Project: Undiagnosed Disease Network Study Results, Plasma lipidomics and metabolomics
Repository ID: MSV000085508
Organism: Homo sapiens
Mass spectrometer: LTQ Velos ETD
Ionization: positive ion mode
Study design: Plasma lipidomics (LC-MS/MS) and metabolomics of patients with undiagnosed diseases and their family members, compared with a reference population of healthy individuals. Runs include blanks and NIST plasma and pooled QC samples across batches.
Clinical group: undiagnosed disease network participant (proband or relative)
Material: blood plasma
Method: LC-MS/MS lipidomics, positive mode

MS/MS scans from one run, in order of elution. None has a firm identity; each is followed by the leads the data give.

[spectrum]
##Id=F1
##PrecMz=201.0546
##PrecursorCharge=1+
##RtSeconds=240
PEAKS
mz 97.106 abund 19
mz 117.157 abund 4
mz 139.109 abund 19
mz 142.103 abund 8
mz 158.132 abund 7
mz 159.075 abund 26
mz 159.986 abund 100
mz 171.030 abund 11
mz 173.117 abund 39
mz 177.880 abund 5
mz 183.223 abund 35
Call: Best ion formula, uncertain: C12H9O3+. Possibly formed in the source. Some main peaks are unassigned, so the spectrum may be mixed.

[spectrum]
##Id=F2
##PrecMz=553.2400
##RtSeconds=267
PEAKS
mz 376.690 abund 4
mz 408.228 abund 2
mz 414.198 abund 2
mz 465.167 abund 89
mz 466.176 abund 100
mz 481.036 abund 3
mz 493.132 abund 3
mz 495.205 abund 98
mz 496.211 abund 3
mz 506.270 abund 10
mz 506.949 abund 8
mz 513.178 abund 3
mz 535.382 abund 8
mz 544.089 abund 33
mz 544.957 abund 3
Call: Best ion formula, uncertain: C29H38NaO9+. A better scan would help confirm this.

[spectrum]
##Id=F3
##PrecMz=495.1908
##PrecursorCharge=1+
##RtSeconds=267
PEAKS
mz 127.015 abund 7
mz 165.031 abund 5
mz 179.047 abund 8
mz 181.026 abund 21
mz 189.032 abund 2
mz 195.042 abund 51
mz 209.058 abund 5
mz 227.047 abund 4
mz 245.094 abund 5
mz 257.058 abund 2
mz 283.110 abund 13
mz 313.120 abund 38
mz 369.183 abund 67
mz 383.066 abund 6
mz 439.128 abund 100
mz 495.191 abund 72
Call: Neutral losses: C4H8 to 439.128. Tentative formulas, best first: C21H37O9P2+ 0.53. If right, neutral C21H36O9P2, [M+H]+. Assuming C21H37O9P2+: assigned ions: 439.128 C17H29O9P2+, 383.066 C13H21O9P2+, 369.183 C19H30O5P+, 313.120 C15H22O5P+, 283.110 C14H20O4P+, 245.094 C11H18O4P+, 209.058 C7H14O5P+, 195.042 C6H12O5P+, 181.026 C5H10O5P+, 179.047 C6H12O4P+, 165.031 C5H10O4P+, 127.015 C2H8O4P+. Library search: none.

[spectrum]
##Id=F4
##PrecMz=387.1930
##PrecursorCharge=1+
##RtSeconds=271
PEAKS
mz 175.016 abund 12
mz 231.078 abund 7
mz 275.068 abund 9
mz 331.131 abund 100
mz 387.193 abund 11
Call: Neutral losses: C4H8 to 331.131. Tentative formulas, best first: C19H32O6P+ 0.35. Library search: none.

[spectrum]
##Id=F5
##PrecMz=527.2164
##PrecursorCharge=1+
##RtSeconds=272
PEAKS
mz 101.060 abund 5 = C5H9O2+
mz 127.016 abund 64 = C2H8O4P+
mz 179.047 abund 11 = C6H12O4P+
mz 189.031 abund 22 = C7H10O4P+
mz 197.057 abund 17 = C6H14O5P+
mz 227.068 abund 100 = C7H16O6P+
mz 241.063 abund 23 = C11H14O4P+
mz 245.094 abund 55 = C11H18O4P+
mz 301.156 abund 4
mz 345.147 abund 2
mz 401.209 abund 90 = C20H34O6P+
mz 527.219 abund 5 = precursor
Call: Likely formula C22H40O10P2 ([M+H]+, ion C22H41O10P2+).
Chance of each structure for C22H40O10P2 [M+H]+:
- 0.14 COP(=O)(OC)OCC(CO)(CO)COP(=O)(OC)Oc1ccc(C(C)(C)C)cc1C(C)(C)C (in silico)
- 0.86 something else

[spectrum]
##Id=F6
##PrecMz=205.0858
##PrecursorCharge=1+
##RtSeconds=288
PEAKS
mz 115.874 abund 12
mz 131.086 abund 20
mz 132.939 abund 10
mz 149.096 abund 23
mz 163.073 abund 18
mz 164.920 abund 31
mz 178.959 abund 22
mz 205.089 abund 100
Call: Best ion formula, uncertain: C12H13O3+. A better scan would help confirm this.

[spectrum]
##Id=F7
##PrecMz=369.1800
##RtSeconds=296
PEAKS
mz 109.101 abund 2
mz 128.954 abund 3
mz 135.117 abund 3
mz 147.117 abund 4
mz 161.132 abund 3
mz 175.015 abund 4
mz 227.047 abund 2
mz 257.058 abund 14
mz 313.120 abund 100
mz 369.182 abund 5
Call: Best ion formula, uncertain: C21H25N2O4+. A better scan would help confirm this.

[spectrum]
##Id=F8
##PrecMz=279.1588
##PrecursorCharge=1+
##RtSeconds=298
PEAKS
mz 95.085 abund 5 = C7H11+
mz 109.101 abund 4 = C8H13+
mz 121.101 abund 2
mz 123.117 abund 4 = C9H15+
mz 149.023 abund 100 = C8H5O3+
mz 151.137 abund 2
mz 151.146 abund 2
mz 220.971 abund 3
mz 222.221 abund 2
mz 232.731 abund 2
mz 237.756 abund 2
mz 261.222 abund 5
mz 262.182 abund 2
Call: Tentatively Dibutyl phthalate, CCCCOC(=O)c1ccccc1C(=O)OCCCC or a related isomer (C16H22O4, [M+H]+). Likely class: Benzene and substituted derivatives.
Chance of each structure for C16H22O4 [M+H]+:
- 0.51 Dibutyl phthalate, CCCCOC(=O)c1ccccc1C(=O)OCCCC
- 0.07 Diisobutyl phthalate, CC(C)COC(=O)c1ccccc1C(=O)OCC(C)C
- 0.05 MEHP, CCCCC(CC)COC(=O)c1ccccc1C(=O)O
- 0.37 something else
